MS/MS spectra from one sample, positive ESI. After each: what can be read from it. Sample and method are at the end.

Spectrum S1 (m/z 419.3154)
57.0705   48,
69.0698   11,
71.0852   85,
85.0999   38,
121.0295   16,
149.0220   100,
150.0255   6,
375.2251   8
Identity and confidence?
Ion formula C26H43O4+; adduct and structure open. A better scan would help confirm this. tR 745 s.

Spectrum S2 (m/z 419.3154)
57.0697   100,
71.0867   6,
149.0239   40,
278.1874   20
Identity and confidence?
Likely formula C26H42O4 ([M+H]+, ion C26H43O4+). Class: Benzene and substituted derivatives. Confidence 0.73. tR 745 s.
Possible structures for C26H42O4 [M+H]+ (probability): Diisononyl phthalate, CC(C)CCCCCCOC(=O)c1ccccc1C(=O)OCCCCCCC(C)C, p=0.26 | Bis(3,5,5-trimethylhexyl) phthalate, CC(CCOC(=O)c1ccccc1C(=O)OCCC(C)CC(C)(C)C)CC(C)(C)C, p=0.07 | CC(C)CCCCCCCOC(=O)c1ccccc1C(=O)OCCCCCC(C)C, p=0.05 | bis(4,5,5-trimethylhexyl) benzene-1,2-dicarboxylate, CC(CCCOC(=O)c1ccccc1C(=O)OCCCC(C)C(C)(C)C)C(C)(C)C, p=0.04 | bis(2,6-dimethylheptyl) benzene-1,2-dicarboxylate, CC(C)CCCC(C)COC(=O)c1ccccc1C(=O)OCC(C)CCCC(C)C, p=0.04 | not listed, p=0.54
Fragment ions: 278.1874: C17H26O3+• | 149.0239: C8H5O3+ | 57.0697: C4H9+

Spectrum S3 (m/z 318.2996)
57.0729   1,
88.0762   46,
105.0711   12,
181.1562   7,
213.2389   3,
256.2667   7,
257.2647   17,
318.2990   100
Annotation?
Ion formula probably C18H40NO3+. Confidence 0.76. tR 747 s.
Fragment ions: 318.2990: precursor | 88.0762: C4H10NO+

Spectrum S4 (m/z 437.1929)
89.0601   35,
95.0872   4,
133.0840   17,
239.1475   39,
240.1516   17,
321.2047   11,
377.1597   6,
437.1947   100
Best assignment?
Ion formula probably C24H30NaO6+. A better scan would help confirm this. Confidence 0.71. tR 747 s.
Fragment ions: 437.1947: precursor | 239.1475: C10H23O6+

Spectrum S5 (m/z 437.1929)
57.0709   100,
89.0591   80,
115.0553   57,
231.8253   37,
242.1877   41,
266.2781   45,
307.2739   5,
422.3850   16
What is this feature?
Ion formula probably C24H30NaO6+. A better scan would help confirm this. tR 747 s.

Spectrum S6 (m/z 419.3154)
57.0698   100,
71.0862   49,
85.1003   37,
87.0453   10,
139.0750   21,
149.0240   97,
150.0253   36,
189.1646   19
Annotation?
Ranked ion formulas (unconfirmed): C26H43O4+ 0.89. Under C26H43O4+: peaks explained: 189.1646 C14H21+, 149.0240 C8H5O3+, 139.0750 C8H11O2+, 85.1003 C6H13+, 71.0862 C5H11+, 57.0698 C4H9+. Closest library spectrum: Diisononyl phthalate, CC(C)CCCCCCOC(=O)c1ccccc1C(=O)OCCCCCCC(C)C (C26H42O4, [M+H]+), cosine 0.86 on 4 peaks; too weak to name it. tR 748 s.

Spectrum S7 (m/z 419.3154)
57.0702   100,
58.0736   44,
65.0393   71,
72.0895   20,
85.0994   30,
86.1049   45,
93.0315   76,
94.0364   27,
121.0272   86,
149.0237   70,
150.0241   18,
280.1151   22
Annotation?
Ion formula C26H43O4+; adduct and structure open. A better scan would help confirm this. tR 748 s.

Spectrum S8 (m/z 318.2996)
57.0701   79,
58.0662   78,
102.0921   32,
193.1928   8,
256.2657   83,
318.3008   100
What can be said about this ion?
Ion formula probably C18H40NO3+. tR 749 s.

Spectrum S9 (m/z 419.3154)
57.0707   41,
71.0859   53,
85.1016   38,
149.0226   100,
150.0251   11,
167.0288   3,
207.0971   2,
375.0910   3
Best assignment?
Ranked ion formulas (unconfirmed): C26H43O4+ 0.89. Under C26H43O4+: assigned ions: 149.0226 C8H5O3+, 85.1016 C6H13+, 71.0859 C5H11+, 57.0707 C4H9+. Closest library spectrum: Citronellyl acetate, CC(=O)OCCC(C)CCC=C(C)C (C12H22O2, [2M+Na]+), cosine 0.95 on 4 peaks; too weak to name it. tR 749 s.

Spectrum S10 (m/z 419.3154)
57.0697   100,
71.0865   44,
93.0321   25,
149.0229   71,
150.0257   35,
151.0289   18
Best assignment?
Likely formula C26H42O4 ([M+H]+, ion C26H43O4+). Class: Benzene and substituted derivatives. A better scan would help confirm this. Confidence 0.93. tR 750 s.
Fragment ions: 149.0229: C8H5O3+ | 57.0697: C4H9+

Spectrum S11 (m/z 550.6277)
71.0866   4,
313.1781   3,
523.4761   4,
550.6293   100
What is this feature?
Ion formula probably C38H80N+. tR 751 s.

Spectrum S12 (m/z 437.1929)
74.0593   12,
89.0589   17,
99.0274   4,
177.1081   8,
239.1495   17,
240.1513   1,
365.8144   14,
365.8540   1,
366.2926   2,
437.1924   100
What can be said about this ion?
Ion formula probably C24H30NaO6+. A better scan would help confirm this. tR 752 s.

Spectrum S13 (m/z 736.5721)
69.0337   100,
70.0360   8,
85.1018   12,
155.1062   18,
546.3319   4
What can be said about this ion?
Ion formula probably C43H78NO8+. Confidence 0.65. tR 752 s.
Fragment ions: 155.1062: C9H15O2+ | 85.1018: C6H13+ | 69.0337: C4H5O+

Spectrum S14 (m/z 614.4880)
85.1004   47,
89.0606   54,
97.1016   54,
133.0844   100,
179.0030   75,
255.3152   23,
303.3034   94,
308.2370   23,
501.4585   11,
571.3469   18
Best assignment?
Fragments with one fitting formula: 97.1016 C7H13+, 85.1004 C6H13+. No confident formula. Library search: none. tR 752 s.

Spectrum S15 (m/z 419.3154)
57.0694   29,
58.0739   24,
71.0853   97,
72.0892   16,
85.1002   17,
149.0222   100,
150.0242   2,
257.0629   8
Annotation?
Ion formula C26H43O4+; adduct and structure open. Class: Benzene and substituted derivatives. A better scan would help confirm this. Confidence 0.98. tR 753 s.
Possible structures for C26H42O4 [M+H]+ (probability): Diisononyl phthalate, CC(C)CCCCCCOC(=O)c1ccccc1C(=O)OCCCCCCC(C)C, p=0.29 | Octyl decyl phthalate, CCCCCCCCCCOC(=O)c1ccccc1C(=O)OCCCCCCCC, p=0.06 | Dinonyl phthalate, CCCCCCCCCOC(=O)c1ccccc1C(=O)OCCCCCCCCC, p=0.04 | not listed, p=0.61
Fragment ions: 85.1002: C6H13+ | 71.0853: C5H11+ | 57.0694: C4H9+

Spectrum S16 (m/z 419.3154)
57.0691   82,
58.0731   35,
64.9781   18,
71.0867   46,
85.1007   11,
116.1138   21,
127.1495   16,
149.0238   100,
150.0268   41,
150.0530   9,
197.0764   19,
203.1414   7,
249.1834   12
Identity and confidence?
Likely formula C26H42O4 ([M+H]+, ion C26H43O4+). Class: Benzene and substituted derivatives. A better scan would help confirm this. Confidence 0.89. tR 754 s.
Possible structures for C26H42O4 [M+H]+ (probability): Diisononyl phthalate, CC(C)CCCCCCOC(=O)c1ccccc1C(=O)OCCCCCCC(C)C, p=0.14 | Octyl decyl phthalate, CCCCCCCCCCOC(=O)c1ccccc1C(=O)OCCCCCCCC, p=0.05 | Maxacalcitol, C=C1C(=CC=C2CCCC3(C)C2CCC3C(C)OCCC(C)(C)O)CC(O)CC1O, p=0.03 | Dinonyl phthalate, CCCCCCCCCOC(=O)c1ccccc1C(=O)OCCCCCCCCC, p=0.03 | not listed, p=0.75
Fragment ions: 249.1834: C16H25O2+ | 149.0238: C8H5O3+ | 85.1007: C6H13+ | 57.0691: C4H9+

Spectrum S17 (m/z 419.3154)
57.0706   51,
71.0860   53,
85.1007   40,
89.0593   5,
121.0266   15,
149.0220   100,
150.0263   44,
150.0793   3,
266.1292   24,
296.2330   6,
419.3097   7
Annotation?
Ion formula C26H43O4+; adduct and structure open. A better scan would help confirm this. tR 754 s.

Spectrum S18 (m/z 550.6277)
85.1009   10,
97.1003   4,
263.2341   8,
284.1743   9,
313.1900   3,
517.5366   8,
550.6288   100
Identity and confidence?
Ion formula C38H80N+; adduct and structure open. tR 756 s.

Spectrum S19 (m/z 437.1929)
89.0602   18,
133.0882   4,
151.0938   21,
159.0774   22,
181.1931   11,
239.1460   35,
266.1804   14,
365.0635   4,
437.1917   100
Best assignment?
Ion formula probably C24H30NaO6+. A better scan would help confirm this. tR 756 s.

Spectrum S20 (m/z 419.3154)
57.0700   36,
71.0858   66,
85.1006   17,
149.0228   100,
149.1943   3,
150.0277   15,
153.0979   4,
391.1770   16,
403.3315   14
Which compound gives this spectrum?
Ranked ion formulas (unconfirmed): C26H43O4+ 0.79. The first would be C26H42O4 as [M+H]+. Under C26H43O4+: assigned ions: 149.0228 C8H5O3+, 85.1006 C6H13+, 71.0858 C5H11+, 57.0700 C4H9+. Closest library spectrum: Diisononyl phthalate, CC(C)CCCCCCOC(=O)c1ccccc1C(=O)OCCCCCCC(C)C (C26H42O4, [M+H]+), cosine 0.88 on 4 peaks; too weak to name it. tR 756 s.

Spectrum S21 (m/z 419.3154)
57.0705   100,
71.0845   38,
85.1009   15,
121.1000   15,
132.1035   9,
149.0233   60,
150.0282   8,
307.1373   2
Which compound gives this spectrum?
Fragments with one fitting formula: 85.1009 C6H13+, 57.0705 C4H9+. No confident formula. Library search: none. tR 756 s.

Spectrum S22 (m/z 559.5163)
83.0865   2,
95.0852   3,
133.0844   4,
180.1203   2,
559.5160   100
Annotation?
Ion formula C34H68N2NaO2+; adduct and structure open. Another ion of the same compound would help confirm this. tR 758 s.

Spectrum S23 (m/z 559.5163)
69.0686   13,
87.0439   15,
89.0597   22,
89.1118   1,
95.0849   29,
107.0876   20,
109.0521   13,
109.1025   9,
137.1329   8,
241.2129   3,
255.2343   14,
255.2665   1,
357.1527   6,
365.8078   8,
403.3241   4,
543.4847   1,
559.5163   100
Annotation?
Tentatively N-[2-(hexadecanoylamino)ethyl]hexadecanamide, CCCCCCCCCCCCCCCC(=O)NCCNC(=O)CCCCCCCCCCCCCCC or a related isomer (C34H68N2O2, [M+Na]+). Class: Fatty Acyls. Another ion of the same compound would help confirm this. Confidence 0.61. tR 758 s.
Fragment ions: 559.5163: precursor | 543.4847: C33H64N2NaO2+ (CH4 lost) | 137.1329: C10H17+ | 109.0521: C6H7NO+• | 95.0849: C7H11+ | 87.0439: C4H7O2+

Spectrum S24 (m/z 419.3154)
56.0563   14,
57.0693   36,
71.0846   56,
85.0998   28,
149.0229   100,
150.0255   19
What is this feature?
Ranked ion formulas (unconfirmed): C26H43O4+ 0.64. The first would be C26H42O4 as [M+H]+. Under C26H43O4+: main product ions: 149.0229 C8H5O3+, 71.0846 C5H11+, 57.0693 C4H9+. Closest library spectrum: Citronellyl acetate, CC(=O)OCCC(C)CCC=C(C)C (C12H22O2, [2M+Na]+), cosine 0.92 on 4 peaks; too weak to name it. tR 758 s.

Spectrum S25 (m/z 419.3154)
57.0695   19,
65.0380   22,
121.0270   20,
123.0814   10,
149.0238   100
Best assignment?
Tentatively Diisononyl phthalate, CC(C)CCCCCCOC(=O)c1ccccc1C(=O)OCCCCCCC(C)C or a related isomer (C26H42O4, [M+H]+). Class: Benzene and substituted derivatives. Confidence 0.58. tR 758 s.
Possible structures for C26H42O4 [M+H]+ (probability): Diisononyl phthalate, CC(C)CCCCCCOC(=O)c1ccccc1C(=O)OCCCCCCC(C)C, p=0.58 | CC(C)CCCCCCCOC(=O)c1ccccc1C(=O)OCCCCCC(C)C, p=0.06 | Dinonyl phthalate, CCCCCCCCCOC(=O)c1ccccc1C(=O)OCCCCCCCCC, p=0.05 | Bis(3,5,5-trimethylhexyl) phthalate, CC(CCOC(=O)c1ccccc1C(=O)OCCC(C)CC(C)(C)C)CC(C)(C)C, p=0.05 | CC(C)CCCCCCCCOC(=O)c1ccccc1C(=O)OCCCCC(C)C, p=0.04 | not listed, p=0.22
Fragment ions: 149.0238: C8H5O3+ | 123.0814: C8H11O+ | 65.0380: C5H5+ | 57.0695: C4H9+

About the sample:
Organism or sample type: Tunicata
Acquired on: 6545 Q-TOF LC/MS
Preparation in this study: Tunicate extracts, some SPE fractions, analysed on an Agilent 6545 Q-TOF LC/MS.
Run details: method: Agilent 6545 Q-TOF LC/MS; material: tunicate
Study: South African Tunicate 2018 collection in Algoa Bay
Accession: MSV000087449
